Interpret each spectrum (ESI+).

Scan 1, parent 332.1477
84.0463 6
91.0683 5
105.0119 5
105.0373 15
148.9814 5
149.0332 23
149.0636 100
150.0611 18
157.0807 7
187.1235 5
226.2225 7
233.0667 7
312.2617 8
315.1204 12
The ion is C18H22NO5+. This scan alone may not settle the call. Some main peaks are unassigned, so the spectrum may be mixed. Eluted at 89 s.

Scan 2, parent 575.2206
233.0816 14 C13H13O4+
261.1057 65
262.1294 9
313.1126 8
337.1013 100 C18H18NaO5+
337.9917 9
338.0989 32
365.0398 11
365.0792 20
365.1234 87
365.1355 85
366.1449 17
367.1548 8
427.1057 10 C22H19O9+
C31H36NaO9+; most likely C31H36O9 as [M+Na]+. No structure assigned. This scan alone may not settle the call. Confidence 0.74. Eluted at 103 s.

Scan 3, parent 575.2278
105.0362 4
163.0387 4
233.0521 3
243.0754 4 C16H12NaO+
261.1079 23 C13H18NaO4+
285.0514 4
337.0489 7 C13H14NaO9+
337.1031 58
338.1090 14
339.1186 5
339.1956 4
365.1347 100
366.0845 6
366.1342 13
C31H36NaO9+; most likely C31H36O9 as [M+Na]+. No structure assigned. Confidence 0.76. Eluted at 107 s.

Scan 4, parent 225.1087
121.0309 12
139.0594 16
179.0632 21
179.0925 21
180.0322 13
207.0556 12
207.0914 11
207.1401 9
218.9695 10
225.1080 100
Best ion formula, uncertain: C10H18NaO4+. This scan alone may not settle the call. Eluted at 108 s.

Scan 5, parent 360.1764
105.0342 13 C7H5O+
124.0099 7
163.0764 100 C10H11O2+
164.0690 16 C9H10NO2+
174.0523 11
199.0613 7 C9H11O5+
229.1097 8
241.0011 12
251.1140 9
255.2268 6
290.0085 9
299.9717 6
319.6791 7
339.2136 7
[M+NH4]+ of C20H22O5; a weak lead is Di(propylene glycol) dibenzoate, CC(COCC(C)OC(=O)c1ccccc1)OC(=O)c1ccccc1 or something close to it. This scan alone may not settle the call. Confidence 0.60. Eluted at 109 s.
Structure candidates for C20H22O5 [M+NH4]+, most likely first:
Di(propylene glycol) dibenzoate, CC(COCC(C)OC(=O)c1ccccc1)OC(=O)c1ccccc1 (0.26)
2-(2-benzoyloxypropoxy)propyl benzoate, CC(COC(=O)c1ccccc1)OCC(C)OC(=O)c1ccccc1 (0.09)
2-(1-benzoyloxypropan-2-yloxy)propyl benzoate, CC(COC(=O)c1ccccc1)OC(C)COC(=O)c1ccccc1 (0.08)
3-(3-benzoyloxypropoxy)propyl benzoate, O=C(OCCCOCCCOC(=O)c1ccccc1)c1ccccc1 (0.06)
other (0.51)

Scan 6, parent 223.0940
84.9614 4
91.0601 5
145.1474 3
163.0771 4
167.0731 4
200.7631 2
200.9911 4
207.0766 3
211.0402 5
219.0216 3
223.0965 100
Best ion formula, uncertain: C10H16NaO4+. This scan alone may not settle the call. Eluted at 109 s.

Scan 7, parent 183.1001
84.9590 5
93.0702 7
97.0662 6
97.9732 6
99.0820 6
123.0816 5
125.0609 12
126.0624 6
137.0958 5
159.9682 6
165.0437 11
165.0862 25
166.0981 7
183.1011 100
C10H15O3+; most likely C10H14O3 as [M+H]+. No structure assigned. Eluted at 116 s.

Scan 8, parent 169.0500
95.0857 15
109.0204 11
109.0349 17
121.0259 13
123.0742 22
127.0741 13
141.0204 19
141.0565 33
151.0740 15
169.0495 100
The ion is C8H9O4+. This scan alone may not settle the call. Eluted at 116 s.

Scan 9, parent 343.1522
105.0356 20
123.0516 3
126.0588 4
151.0776 4
163.0353 6
163.0748 100 C10H11O2+
164.0746 15
179.0782 3
181.0278 5
181.0586 5
187.0324 3
269.0027 4
301.0573 3
317.1278 5
Tentatively Di(propylene glycol) dibenzoate, CC(COCC(C)OC(=O)c1ccccc1)OC(=O)c1ccccc1 (C20H22O5, [M+H]+). Class: Benzene and substituted derivatives. This scan alone may not settle the call. Confidence 0.57. Eluted at 121 s.
Structure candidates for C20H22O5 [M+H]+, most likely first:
Di(propylene glycol) dibenzoate, CC(COCC(C)OC(=O)c1ccccc1)OC(=O)c1ccccc1 (0.57)
2-(2-benzoyloxypropoxy)propyl benzoate, CC(COC(=O)c1ccccc1)OCC(C)OC(=O)c1ccccc1 (0.10)
3-(3-benzoyloxypropoxy)propyl benzoate, O=C(OCCCOCCCOC(=O)c1ccccc1)c1ccccc1 (0.09)
2-(1-benzoyloxypropan-2-yloxy)propyl benzoate, CC(COC(=O)c1ccccc1)OC(C)COC(=O)c1ccccc1 (0.08)
other (0.16)

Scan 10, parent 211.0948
95.0855 8 C7H11+
105.0346 16 C7H5O+ benzoyl
106.0382 9
113.0989 10
149.0602 100 C9H9O2+ (piece *CCOC(=O)c1ccccc1)
167.0895 8
177.0905 5
192.9818 7
193.0898 6
193.1529 9
195.0952 9
203.0937 8
211.0949 18 precursor
[M+H]+ of C11H14O4, probably 2-(2-Hydroxyethoxy)ethyl benzoate, O=C(OCCOCCO)c1ccccc1. Class: Benzene and substituted derivatives. This scan alone may not settle the call. Confidence 0.77. Eluted at 123 s.
Structure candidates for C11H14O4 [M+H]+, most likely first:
2-(2-Hydroxyethoxy)ethyl benzoate, O=C(OCCOCCO)c1ccccc1 (0.77)
other (0.23)

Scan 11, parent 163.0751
105.0348 67 C7H5O+ (C3H6O lost)
105.2830 4
105.3993 4
163.0771 100 precursor
The ion is C10H11O2+. This scan alone may not settle the call. Confidence 0.98. Eluted at 123 s.
Structure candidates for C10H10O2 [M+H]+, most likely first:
Benzoylacetone, CC(=O)CC(=O)c1ccccc1 (0.26)
Allyl benzoate, C=CCOC(=O)c1ccccc1 (0.19)
other (0.55)

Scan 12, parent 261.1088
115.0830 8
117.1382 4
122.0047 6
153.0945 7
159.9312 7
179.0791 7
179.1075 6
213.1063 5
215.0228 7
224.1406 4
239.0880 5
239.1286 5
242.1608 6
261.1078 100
Best ion formula, uncertain: C13H18NaO4+. This ion alone may not settle the call. Eluted at 124 s.

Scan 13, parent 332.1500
105.0355 19
113.1182 6
149.0062 7
149.0610 100 C9H9O2+ (piece *CCOC(=O)c1ccccc1)
150.0526 10
159.0822 6 C11H11O+
167.0752 11
193.0415 7
197.0123 7
261.0195 9
265.1473 10
271.0873 7
308.8739 8
315.1082 9
[M+NH4]+ of C18H18O5, probably Diethylene glycol dibenzoate, O=C(OCCOCCOC(=O)c1ccccc1)c1ccccc1. This scan alone may not settle the call. Confidence 0.73. Eluted at 125 s.
Structure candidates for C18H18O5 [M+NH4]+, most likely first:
Diethylene glycol dibenzoate, O=C(OCCOCCOC(=O)c1ccccc1)c1ccccc1 (0.73)
other (0.27)

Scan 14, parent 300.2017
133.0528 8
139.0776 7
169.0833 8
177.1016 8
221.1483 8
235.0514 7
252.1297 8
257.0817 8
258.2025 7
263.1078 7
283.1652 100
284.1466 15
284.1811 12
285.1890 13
The ion is C12H30NO7+. This scan alone may not settle the call. Eluted at 125 s.

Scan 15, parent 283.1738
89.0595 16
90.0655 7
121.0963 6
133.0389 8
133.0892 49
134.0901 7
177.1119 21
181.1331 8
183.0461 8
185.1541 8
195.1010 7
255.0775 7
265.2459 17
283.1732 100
Best ion formula, uncertain: C12H27O7+. Eluted at 126 s.

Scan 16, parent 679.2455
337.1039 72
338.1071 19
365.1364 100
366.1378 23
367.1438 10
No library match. Candidate ion formulas, none certain: C29H43O18+ (90% of fragment height). Eluted at 127 s.

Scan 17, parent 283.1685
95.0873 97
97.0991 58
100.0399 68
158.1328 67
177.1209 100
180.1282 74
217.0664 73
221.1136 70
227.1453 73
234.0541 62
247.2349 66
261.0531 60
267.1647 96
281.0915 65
Best ion formula, uncertain: C19H23O2+. This ion alone may not settle the call. Some main peaks are unassigned, so the spectrum may be mixed. Eluted at 127 s.

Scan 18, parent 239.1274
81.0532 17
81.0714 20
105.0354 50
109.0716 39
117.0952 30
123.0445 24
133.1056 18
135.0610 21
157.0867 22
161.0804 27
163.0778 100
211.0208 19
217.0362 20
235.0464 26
The ion is C13H19O4+. This scan alone may not settle the call. Eluted at 128 s.

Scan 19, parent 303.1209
109.1062 4
137.0603 100 C8H9O2+
138.0568 4
151.0371 3
181.0654 4
224.0747 4
241.0791 3
241.0993 3
247.0882 4
254.0762 3
261.0307 4
274.1145 3
285.1689 5
301.1599 4
Best ion formula, uncertain: C17H19O5+. This scan alone may not settle the call. Confidence 0.80. Eluted at 128 s.

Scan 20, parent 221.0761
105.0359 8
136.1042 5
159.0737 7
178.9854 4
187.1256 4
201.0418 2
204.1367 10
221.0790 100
Best ion formula, uncertain: C10H14NaO4+. This ion alone may not settle the call. Eluted at 132 s.

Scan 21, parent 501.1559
150.0594 2
241.1371 2
255.0024 2
257.0367 2
261.1048 4
276.1374 2
282.0760 2
290.9583 2
313.1079 2 C18H17O5+
317.0858 3
338.1049 3
430.9008 2
451.1381 2 C16H28NaO13+ (C4H2 lost)
501.1608 100 precursor
Best ion formula, uncertain: C20H30NaO13+. This ion alone may not settle the call. Confidence 0.87. Eluted at 132 s.

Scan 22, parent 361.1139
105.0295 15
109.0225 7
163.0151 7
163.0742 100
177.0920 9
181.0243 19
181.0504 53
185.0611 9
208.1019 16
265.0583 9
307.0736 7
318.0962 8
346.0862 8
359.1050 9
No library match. Candidate ion formulas, none certain: C14H22N2O7P+ (84% of fragment height). Precursor loses C6H12O6 to 181.0504. Eluted at 132 s.

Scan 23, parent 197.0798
95.0605 5
105.0342 10 C7H5O+ (C3H8O3 lost)
125.0597 8 C7H9O2+ (C3H4O2 lost)
137.0888 3
139.0749 4 C8H11O2+ (C2H2O2 lost)
145.0693 4
149.0923 4
151.0376 14 C8H7O3+ (C2H6O lost)
167.0156 5
179.0700 22 C10H11O3+ (H2O lost)
180.0541 4
181.0749 4
181.1492 3
197.0807 100 precursor
C10H13O4+; most likely C10H12O4 as [M+H]+. No structure assigned. Confidence 0.80. Eluted at 133 s.

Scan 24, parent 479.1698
167.0656 31
185.0798 95 C9H13O4+
194.0551 54
197.0472 23
197.0721 44
209.0794 98 C11H13O4+
210.0823 25
227.0927 48 C11H15O5+
251.0929 33 C13H15O5+
263.0783 36 C10H15O8+
281.1056 100
299.1223 24
317.1259 29 C14H21O8+
347.1277 35
The ion is C20H31O13+. This scan alone may not settle the call. Confidence 0.94. Eluted at 133 s.

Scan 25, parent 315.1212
105.0310 10
149.0591 100 C9H9O2+
150.0593 12
177.0537 4
185.0827 5 C9H13O4+
194.0585 5
197.0767 7
209.0770 9
212.0678 4
227.0961 5
239.0951 5
263.0923 4
281.0938 12
299.1207 4
Best ion formula, uncertain: C18H19O5+. Confidence 0.51. Eluted at 134 s.
Structure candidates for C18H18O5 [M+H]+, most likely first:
Diethylene glycol dibenzoate, O=C(OCCOCCOC(=O)c1ccccc1)c1ccccc1 (0.43)
other (0.57)

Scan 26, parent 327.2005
89.0544 5
107.0519 9
133.0586 5
133.0854 42 C6H13O3+
164.0811 7
167.0366 5
177.1140 18 C8H17O4+
200.1273 4
239.1429 12
283.1751 15 C12H27O7+ (C2H4O lost)
291.0953 8
307.1514 7
325.1712 8
327.2000 100 precursor
Tentatively heptaethylene glycol, OCCOCCOCCOCCOCCOCCOCCO (C14H30O8, [M+H]+). Confidence 0.62. Eluted at 136 s.
Structure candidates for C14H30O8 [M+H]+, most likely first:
heptaethylene glycol, OCCOCCOCCOCCOCCOCCOCCO (0.62)
CCOC(O)COCCOCCOCCOCCOCCO (0.07)
other (0.31)

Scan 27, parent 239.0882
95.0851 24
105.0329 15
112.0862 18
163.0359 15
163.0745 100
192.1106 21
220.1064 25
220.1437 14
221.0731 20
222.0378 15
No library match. No formula scored well. Eluted at 138 s.

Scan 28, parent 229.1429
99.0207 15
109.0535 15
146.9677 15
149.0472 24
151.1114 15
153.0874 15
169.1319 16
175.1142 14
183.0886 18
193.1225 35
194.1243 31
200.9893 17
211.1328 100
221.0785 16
Best ion formula, uncertain: C12H21O4+. This scan alone may not settle the call. Eluted at 138 s.

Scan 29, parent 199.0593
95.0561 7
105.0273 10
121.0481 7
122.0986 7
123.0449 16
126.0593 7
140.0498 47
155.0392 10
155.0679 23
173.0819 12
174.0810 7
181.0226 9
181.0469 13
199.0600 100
C9H11O5+; most likely C9H10O5 as [M+H]+. No structure assigned. Eluted at 138 s.

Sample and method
Source given for the study: environmental samples
MS platform: maXis
Study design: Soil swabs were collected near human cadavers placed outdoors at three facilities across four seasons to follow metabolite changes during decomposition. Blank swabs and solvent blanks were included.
Run details: method: reverse phase C18, positive ESI, maXis II; material: soil swab near human cadaver; setting: semi-arid steppe facility; treatment: cadaver decomposition
Project: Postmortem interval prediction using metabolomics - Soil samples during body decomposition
